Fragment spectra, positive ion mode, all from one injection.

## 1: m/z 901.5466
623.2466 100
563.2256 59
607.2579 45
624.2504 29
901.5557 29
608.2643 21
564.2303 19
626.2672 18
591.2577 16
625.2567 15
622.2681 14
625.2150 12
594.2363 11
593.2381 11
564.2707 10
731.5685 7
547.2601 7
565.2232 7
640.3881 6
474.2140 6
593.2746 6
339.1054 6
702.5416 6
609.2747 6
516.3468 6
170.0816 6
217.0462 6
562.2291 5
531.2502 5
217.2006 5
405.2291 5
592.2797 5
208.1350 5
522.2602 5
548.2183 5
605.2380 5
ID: Ion formula probably C55H73N4O7+. This scan alone may not settle the call. Retention time: 628 s.

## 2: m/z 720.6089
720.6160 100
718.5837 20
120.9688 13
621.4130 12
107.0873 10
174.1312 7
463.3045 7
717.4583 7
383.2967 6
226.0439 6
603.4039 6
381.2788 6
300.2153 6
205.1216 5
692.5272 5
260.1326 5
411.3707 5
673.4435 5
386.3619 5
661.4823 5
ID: Ion formula probably C44H82NO6+. This scan alone may not settle the call. Retention time: 636 s.

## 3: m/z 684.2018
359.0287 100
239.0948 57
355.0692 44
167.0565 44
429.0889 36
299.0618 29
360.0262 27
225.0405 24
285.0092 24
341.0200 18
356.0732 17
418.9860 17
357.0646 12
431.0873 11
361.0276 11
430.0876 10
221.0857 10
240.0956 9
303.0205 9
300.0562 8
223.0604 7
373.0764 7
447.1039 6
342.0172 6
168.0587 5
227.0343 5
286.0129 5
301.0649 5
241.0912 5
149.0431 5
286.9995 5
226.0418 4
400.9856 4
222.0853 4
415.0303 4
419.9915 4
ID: Reads as siloxane background ion. Confidence 0.95. Retention time: 642 s.

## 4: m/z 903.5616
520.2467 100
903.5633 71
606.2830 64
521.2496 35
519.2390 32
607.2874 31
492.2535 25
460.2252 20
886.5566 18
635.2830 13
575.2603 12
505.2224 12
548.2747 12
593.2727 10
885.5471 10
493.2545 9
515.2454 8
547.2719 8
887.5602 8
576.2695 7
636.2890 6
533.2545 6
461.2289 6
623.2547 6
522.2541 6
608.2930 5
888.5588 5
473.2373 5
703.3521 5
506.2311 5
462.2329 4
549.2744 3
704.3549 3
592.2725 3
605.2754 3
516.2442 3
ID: Ion C55H75N4O7+, likely [M+H]+ of C55H74N4O7; structure open. This scan alone may not settle the call. Confidence 0.77. Retention time: 642 s.
Peak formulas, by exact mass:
  903.5633: C55H75N4O7+ precursor
  886.5566: C55H74N4O6+•
  606.2830: C38H40NO6+
  576.2695: C32H38N3O7+
  575.2603: C32H37N3O7+•
  548.2747: C31H38N3O6+
  492.2535: C33H34NO3+
  473.2373: C24H33N4O6+

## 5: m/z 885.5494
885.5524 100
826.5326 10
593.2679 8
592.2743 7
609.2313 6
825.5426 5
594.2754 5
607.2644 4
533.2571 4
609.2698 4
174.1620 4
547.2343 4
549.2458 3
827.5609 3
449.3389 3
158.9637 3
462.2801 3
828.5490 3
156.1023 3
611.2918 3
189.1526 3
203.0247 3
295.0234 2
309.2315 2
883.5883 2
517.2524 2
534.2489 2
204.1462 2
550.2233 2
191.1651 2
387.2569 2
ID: Ion formula probably C55H73N4O6+. Confidence 0.58. Retention time: 648 s.
Peak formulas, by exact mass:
  885.5524: C55H73N4O6+ precursor
  827.5609: C54H73N3O4+•
  825.5426: C54H71N3O4+•
  611.2918: C40H39N2O4+
  609.2698: C35H37N4O6+
  594.2754: C41H38O4+•
  550.2233: C34H32NO6+
  547.2343: C33H31N4O4+
  533.2571: C35H35NO4+•
  462.2801: C33H36NO+
  449.3389: C26H45N2O4+
  387.2569: C27H33NO+•
  309.2315: C21H29N2+
  191.1651: C10H23O3+
  156.1023: C8H14NO2+
Candidates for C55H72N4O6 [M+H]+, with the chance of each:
  CCC1c2cc3[nH]c4c(c3C)C(=O)C(C(=O)OC)=c4c3nc(cc4[nH]c(cc(n2)C1C)c(=C(C)O)c4C)C(C)C3CCC(=O)OCC=C(C)CCCC(C)CCC=C(C)CCC=C(C)C 10%
  Pheophytin-b, C=Cc1c(C)c2cc3nc(c4c5[nH]c(cc6nc(cc1[nH]2)C(C=O)=C6CC)c(C)c5C(=O)C4C(=O)OC)C(CCC(=O)OCC=C(C)CCCC(C)CCCC(C)CCCC(C)C)C3C 9%
  CCC1=C(C)c2cc3[nH]c(cc4nc(c5c6[nH]c(cc1n2)c(C)c6C(O)=C5C(=O)OC)C(CCC(=O)OCC=C(C)CCCC(C)CCCC(C)CCCC(C)C)=C4C)c(C)c3C(C)=O 6%
  CC=C1c2cc3[nH]c4c(c3C)C(=O)C(C(=O)OC)=c4c3nc(cc4[nH]c(cc(n2)C1C)c(=C(C)O)c4C)C(C)C3CCC(=O)OCC=C(C)CCCC(C)CCCC(C)CCC=C(C)C 6%
  C=CC1=C(C)c2cc3[nH]c(c4c5nc(cc6[nH]c(cc1n2)c(C=O)c6CC)C(C)=C5C(=O)C4C(=O)OC)C(CCC(=O)OCC=C(C)CCCC(C)CCCC(C)CCCC(C)C)C3C 3%
  other 66%

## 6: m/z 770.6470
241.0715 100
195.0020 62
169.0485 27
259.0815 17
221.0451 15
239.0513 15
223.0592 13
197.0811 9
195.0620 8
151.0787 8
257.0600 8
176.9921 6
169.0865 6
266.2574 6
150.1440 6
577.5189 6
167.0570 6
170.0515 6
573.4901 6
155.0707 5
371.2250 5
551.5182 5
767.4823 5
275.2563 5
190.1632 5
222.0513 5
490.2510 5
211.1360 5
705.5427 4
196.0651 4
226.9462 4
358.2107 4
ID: Low-mass fragments fit 169.0865 C9H13O3+, 155.0707 C8H11O3+. Formula: undetermined. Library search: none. Retention time: 660 s.

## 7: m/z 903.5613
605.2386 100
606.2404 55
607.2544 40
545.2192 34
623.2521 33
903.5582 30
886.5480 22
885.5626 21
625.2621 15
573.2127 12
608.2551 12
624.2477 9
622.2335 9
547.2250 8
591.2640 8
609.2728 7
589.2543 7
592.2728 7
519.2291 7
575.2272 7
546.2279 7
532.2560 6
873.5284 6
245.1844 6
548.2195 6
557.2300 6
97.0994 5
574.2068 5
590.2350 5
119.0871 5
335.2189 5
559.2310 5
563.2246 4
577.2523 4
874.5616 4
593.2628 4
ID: Ion formula probably C55H75N4O7+. Confidence 0.51. Retention time: 666 s.
Peak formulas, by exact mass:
  903.5582: C55H75N4O7+ precursor
  623.2521: C35H35N4O7+
  609.2728: C35H37N4O6+
  607.2544: C35H35N4O6+
  605.2386: C35H33N4O6+
  593.2628: C36H37N2O6+
  575.2272: C34H31N4O5+
  573.2127: C36H31NO6+•
  546.2279: C35H32NO5+
  545.2192: C33H29N4O4+
  519.2291: C33H31N2O4+
  335.2189: C15H31N2O6+
Candidates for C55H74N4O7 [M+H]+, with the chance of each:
  C=Cc1c(C)c2cc3nc(c4c5[nH]c(cc6nc(cc1[nH]2)C(C=O)=C6CC)c(C)c5C(=O)C4(O)C(=O)OC)C(CCC(=O)OCCC(C)CCCC(C)CCCC(C)CCCC(C)C)C3C (in silico) 10%
  other 90%

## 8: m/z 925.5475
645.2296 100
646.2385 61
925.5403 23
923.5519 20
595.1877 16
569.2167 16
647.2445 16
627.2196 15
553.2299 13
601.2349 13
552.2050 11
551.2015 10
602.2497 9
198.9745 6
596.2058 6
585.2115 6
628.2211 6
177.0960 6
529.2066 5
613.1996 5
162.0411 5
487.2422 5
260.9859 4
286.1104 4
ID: Ion formula probably C55H74N4NaO7+. This ion alone may not settle the call. Confidence 0.68. Retention time: 666 s.
Peak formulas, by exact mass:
  925.5403: C55H74N4NaO7+ precursor
  646.2385: C35H35N4NaO7+•
  645.2296: C35H34N4NaO7+
  627.2196: C35H32N4NaO6+
  602.2497: C36H37NNaO6+
  601.2349: C37H33N2O6+
  596.2058: C36H31NNaO6+
  585.2115: C33H30N4NaO5+
  569.2167: C33H30N4NaO4+
  553.2299: C31H34N2NaO6+

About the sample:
Organism or sample type: Atta texana
MS platform: maXis
Material: fungus garden
Setting: fungus garden layer A
Method: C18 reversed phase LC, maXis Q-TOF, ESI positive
Extract: dichloromethane-methanol (2:1)
Project: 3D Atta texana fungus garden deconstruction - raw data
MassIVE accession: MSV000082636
